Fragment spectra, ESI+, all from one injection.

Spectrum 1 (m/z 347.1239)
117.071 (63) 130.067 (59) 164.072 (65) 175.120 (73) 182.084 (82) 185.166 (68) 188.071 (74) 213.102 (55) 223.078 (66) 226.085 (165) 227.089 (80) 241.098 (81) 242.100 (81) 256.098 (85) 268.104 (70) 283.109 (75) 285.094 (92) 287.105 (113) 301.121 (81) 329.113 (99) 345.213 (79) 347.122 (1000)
Mass differences fit CH2O2 to 301.121, C2H4O2 to 287.105, CH2O2 + H2O to 283.109. Fragments with one fitting formula: 130.067 C9H8N+, 117.071 C9H9+. No formula scored well. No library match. RT 3.8 min.

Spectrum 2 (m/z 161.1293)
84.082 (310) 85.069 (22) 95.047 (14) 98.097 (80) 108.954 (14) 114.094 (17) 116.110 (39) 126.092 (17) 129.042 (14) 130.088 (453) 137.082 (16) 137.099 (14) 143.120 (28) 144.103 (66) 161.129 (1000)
Mass differences fit NH3 to 144.103, CH5N to 130.088. Fragments with one fitting formula: 144.103 C7H14NO2+, 98.097 C6H12N+, 84.082 C5H10N+. No formula scored well. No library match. RT 3.8 min.

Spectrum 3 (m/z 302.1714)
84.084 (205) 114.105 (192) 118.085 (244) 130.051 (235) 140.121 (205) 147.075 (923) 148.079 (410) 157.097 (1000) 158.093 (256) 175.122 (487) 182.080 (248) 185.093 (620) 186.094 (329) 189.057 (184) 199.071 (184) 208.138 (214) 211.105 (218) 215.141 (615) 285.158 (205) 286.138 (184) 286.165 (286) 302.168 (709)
Fragments with one fitting formula: 158.093 C6H12N3O2+, 130.051 C5H8NO3+. No formula scored well. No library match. RT 3.8 min.

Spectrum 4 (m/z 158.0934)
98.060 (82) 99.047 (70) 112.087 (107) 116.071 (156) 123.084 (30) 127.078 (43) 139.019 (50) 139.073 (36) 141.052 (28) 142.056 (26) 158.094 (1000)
Fragments with one fitting formula: 116.071 C5H10NO2+, 112.087 C5H10N3+. No formula scored well. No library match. RT 3.8 min.

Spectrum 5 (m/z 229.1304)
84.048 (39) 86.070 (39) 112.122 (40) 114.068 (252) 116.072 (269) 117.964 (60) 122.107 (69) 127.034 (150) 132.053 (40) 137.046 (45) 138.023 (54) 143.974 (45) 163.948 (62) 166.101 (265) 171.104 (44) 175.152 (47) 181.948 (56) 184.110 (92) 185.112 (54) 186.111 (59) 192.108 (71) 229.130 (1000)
Ion formula C9H17N4O3+; adduct and structure open. This scan alone may not settle the call. RT 3.9 min.

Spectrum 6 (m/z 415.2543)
86.103 (74) 87.043 (77) 89.061 (1000) [C4H9O2+ from *CCOCCO] 106.050 (60) 131.071 (132) [C6H11O3+] 133.086 (755) [C6H13O3+ from *CCOCCOCCO] 134.091 (185) 175.097 (59) [C8H15O4+] 177.113 (422) [C8H17O4+ from *CCOCCOCCOCCO] 184.074 (286) [C9H12O4+•] 221.138 (194) 225.115 (65) 239.118 (61) 242.145 (54) 260.117 (57) 265.161 (74) 277.073 (74) 283.181 (67) 300.077 (60) 355.112 (78) 413.181 (61) 415.255 (665) [C18H39O10+ precursor]
Likely Nonaethylene glycol, OCCOCCOCCOCCOCCOCCOCCOCCOCCO (C18H38O10, [M+H]+). This scan alone may not settle the call. RT 3.9 min.
Ranked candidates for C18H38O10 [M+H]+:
- Nonaethylene glycol, OCCOCCOCCOCCOCCOCCOCCOCCOCCO, p=90%
- other, p=10%

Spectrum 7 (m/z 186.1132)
75.029 (45) 79.055 (36) [C6H7+] 83.086 (54) [C6H11+] 84.047 (83) 85.065 (33) [C5H9O+] 93.072 (33) 95.080 (36) 97.968 (43) 99.080 (34) 110.074 (53) 111.081 (35) [C7H11O+ (C2H5NO2 lost)] 128.938 (34) 129.067 (48) 140.107 (791) [C8H14NO+ (CH2O2 lost)] 141.114 (60) 143.119 (42) 145.105 (42) 153.091 (64) 163.115 (151) 169.089 (50) 181.129 (41) 186.113 (1000) [C9H16NO3+ precursor]
Ion C9H16NO3+, likely [M+H]+ of C9H15NO3; structure open. Class: Carboxylic acids and derivatives. RT 3.9 min.

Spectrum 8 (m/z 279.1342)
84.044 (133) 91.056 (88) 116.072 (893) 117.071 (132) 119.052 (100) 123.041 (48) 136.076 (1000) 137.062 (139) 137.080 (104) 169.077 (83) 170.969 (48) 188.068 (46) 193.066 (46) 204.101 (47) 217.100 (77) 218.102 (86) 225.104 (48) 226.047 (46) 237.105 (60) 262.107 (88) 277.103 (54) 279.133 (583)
Tentative formulas, best first: C14H19N2O4+ 0.89. If right, neutral C14H18N2O4, [M+H]+. If C14H19N2O4+: fragments: 225.104 C14H13N2O+, 169.077 C11H9N2+, 136.076 C8H10NO+, 123.041 C2H7N2O4+, 117.071 C9H9+, 116.072 C5H10NO2+, 84.044 C4H6NO+. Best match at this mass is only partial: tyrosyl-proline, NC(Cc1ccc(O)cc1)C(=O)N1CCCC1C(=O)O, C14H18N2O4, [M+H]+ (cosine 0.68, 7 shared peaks). RT 3.9 min.

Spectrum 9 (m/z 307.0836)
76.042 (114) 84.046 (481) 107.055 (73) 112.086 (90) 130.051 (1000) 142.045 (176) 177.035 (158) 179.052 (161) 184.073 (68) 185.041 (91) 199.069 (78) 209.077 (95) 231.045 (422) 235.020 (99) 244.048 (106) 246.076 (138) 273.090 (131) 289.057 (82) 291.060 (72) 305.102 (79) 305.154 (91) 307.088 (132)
No formula scored well. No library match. RT 4.0 min.

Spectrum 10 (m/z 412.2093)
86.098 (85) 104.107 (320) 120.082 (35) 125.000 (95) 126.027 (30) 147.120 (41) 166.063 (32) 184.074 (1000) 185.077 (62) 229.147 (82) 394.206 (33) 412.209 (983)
Fragments with one fitting formula: 104.107 C5H14NO+, 86.098 C5H12N+. No formula scored well. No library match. RT 4.0 min.

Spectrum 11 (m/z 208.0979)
120.081 (1000) [C8H10N+ (C3H4O3 lost)] 121.085 (32) 162.091 (368) 166.088 (556) [C9H12NO2+ (C2H2O lost)] 190.088 (33) 208.096 (153) [C11H14NO3+ precursor]
Ion C11H14NO3+, likely [M+H]+ of C11H13NO3; structure open. This scan alone may not settle the call. RT 4.0 min.
Ranked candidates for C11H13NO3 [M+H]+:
- N-acetylphenylalanine, CC(=O)NC(Cc1ccccc1)C(=O)O, p=32%
- other, p=68%

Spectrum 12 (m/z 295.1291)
84.045 (192) [C4H6NO+] 114.059 (85) 120.082 (1000) [C8H10N+] 122.071 (157) 124.088 (90) 130.050 (346) [C5H8NO3+] 145.058 (106) 166.086 (926) [C9H12NO2+] 167.094 (178) [C9H13NO2+•] 170.017 (70) 186.094 (111) 193.048 (89) 204.103 (67) [C12H14NO2+ (C2H5NO3 lost)] 232.102 (252) 232.144 (72) 239.137 (82) 251.093 (79) [C13H15O5+ (CH4N2 lost)] 263.078 (107) 277.109 (102) 278.101 (88) 279.111 (139) [C14H17NO5+•] 295.131 (296) [C14H19N2O5+ precursor]
[M+H]+ of C14H18N2O5; best candidate, uncertain: Glutamylphenylalanine, NC(CCC(=O)NC(Cc1ccccc1)C(=O)O)C(=O)O. RT 4.0 min.
Ranked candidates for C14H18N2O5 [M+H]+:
- Glutamylphenylalanine, NC(CCC(=O)NC(Cc1ccccc1)C(=O)O)C(=O)O, p=56%
- other, p=44%

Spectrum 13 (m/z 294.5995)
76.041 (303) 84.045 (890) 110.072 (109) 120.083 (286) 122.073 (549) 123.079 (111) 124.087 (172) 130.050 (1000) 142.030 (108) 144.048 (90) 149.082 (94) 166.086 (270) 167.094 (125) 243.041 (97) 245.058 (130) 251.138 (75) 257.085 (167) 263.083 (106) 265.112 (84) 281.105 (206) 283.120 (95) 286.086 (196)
Fragments with one fitting formula: 84.045 C4H6NO+. No formula scored well. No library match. RT 4.1 min.

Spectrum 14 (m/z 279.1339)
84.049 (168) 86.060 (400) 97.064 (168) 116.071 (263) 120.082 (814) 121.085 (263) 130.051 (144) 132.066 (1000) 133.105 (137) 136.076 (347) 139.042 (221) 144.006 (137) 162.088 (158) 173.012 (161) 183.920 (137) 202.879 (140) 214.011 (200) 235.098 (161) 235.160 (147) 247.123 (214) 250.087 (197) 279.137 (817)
Tentative composition C14H19N2O4+. RT 4.1 min.

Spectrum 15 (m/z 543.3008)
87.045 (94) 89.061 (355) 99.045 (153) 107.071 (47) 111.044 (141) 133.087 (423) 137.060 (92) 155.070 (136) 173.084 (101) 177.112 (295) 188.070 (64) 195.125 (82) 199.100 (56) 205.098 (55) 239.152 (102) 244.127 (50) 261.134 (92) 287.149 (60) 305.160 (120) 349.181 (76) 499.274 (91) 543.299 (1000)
Fragments with one fitting formula: 133.087 C6H13O3+, 107.071 C4H11O3+, 99.045 C5H7O2+, 89.061 C4H9O2+, 87.045 C4H7O2+. No formula scored well. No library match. RT 4.1 min.

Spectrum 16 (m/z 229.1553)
86.097 (298) [C5H12N+] 93.076 (32) 113.966 (41) 116.071 (1000) [C5H10NO2+] 128.073 (34) 229.157 (589) [C11H21N2O3+ precursor]
[M+H]+ of C11H20N2O3; a weak lead is H-Ile-Pro-OH, CCC(C)C(N)C(=O)N1CCCC1C(=O)O or something close to it. RT 4.1 min.
Ranked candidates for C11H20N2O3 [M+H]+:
- H-Ile-Pro-OH, CCC(C)C(N)C(=O)N1CCCC1C(=O)O, p=23%
- other, p=77%

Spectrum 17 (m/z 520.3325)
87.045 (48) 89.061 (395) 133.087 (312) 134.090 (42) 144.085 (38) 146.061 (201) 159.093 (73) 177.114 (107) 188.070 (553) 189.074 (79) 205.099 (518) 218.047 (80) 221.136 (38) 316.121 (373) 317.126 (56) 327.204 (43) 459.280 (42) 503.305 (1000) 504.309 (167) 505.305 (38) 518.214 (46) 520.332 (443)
Tentative composition C22H50NO12+. This scan alone may not settle the call. RT 4.2 min.

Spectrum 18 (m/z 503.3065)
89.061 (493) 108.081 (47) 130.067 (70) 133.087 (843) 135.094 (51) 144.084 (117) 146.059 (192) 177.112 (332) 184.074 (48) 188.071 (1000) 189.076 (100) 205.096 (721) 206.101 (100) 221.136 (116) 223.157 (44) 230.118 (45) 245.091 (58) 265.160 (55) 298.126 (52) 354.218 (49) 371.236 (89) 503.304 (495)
Ion formula C22H47O12+; adduct and structure open. RT 4.2 min.

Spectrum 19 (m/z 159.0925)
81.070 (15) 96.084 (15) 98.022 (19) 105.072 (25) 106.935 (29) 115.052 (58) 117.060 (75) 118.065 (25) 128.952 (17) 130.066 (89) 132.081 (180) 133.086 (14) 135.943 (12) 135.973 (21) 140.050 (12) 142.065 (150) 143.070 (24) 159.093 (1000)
Fragments with one fitting formula: 132.081 C9H10N+, 130.066 C9H8N+, 81.070 C6H9+. No formula scored well. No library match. RT 4.2 min.

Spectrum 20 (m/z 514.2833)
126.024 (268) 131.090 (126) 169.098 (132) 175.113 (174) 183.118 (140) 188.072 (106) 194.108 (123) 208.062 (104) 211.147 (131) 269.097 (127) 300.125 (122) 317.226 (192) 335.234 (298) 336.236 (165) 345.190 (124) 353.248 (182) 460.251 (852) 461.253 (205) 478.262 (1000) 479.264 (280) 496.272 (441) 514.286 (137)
Ion C26H44NO7S+, likely [M+H]+ of C26H43NO7S; structure open. RT 4.2 min.

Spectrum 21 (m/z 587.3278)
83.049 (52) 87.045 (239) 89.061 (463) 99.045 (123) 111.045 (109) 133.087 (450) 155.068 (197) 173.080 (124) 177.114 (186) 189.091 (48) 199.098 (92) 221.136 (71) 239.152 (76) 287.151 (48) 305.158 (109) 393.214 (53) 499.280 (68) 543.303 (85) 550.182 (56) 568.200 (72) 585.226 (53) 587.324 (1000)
Fragments with one fitting formula: 133.087 C6H13O3+, 111.045 C6H7O2+, 89.061 C4H9O2+, 87.045 C4H7O2+. No formula scored well. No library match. RT 4.2 min.

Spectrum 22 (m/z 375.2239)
86.097 (122) [C5H12N+] 120.074 (80) 143.118 (1000) [C7H15N2O+] 148.079 (82) 150.055 (84) [C8H8NO2+] 171.113 (516) [C8H15N2O2+] 185.167 (90) [C10H21N2O+] 188.074 (95) 200.075 (95) 205.077 (97) [C14H9N2+] 205.118 (910) [C8H17N2O4+] 215.150 (82) [C9H19N4O2+] 242.192 (95) 253.156 (92) [C13H21N2O3+] 254.088 (108) 261.126 (78) [C14H17N2O3+] 270.185 (447) 271.189 (138) 327.179 (93) 354.683 (93) 356.125 (120) 373.187 (90)
Tentative composition C16H31N4O6+. RT 4.2 min.

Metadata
Organism: Mus musculus
MS platform: maXis 4G
Preparation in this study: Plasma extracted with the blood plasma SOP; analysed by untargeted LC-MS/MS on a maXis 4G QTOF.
This injection: group: germ-free mouse
Project: Nobel twin study blood plasma
Tags: blood, serum, twins, NAFLD, Cirrhosis
